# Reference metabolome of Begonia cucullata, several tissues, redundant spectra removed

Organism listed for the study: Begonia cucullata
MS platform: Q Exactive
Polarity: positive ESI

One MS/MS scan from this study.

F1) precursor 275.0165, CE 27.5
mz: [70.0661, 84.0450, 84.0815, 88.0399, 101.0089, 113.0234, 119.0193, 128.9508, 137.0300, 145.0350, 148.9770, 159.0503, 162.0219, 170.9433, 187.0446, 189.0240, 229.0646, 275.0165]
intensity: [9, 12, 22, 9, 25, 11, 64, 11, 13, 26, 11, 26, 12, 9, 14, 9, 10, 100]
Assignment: By mass alone: 113.0234 C5H5O3+, 88.0399 C3H6NO2+, 84.0450 C4H6NO+.
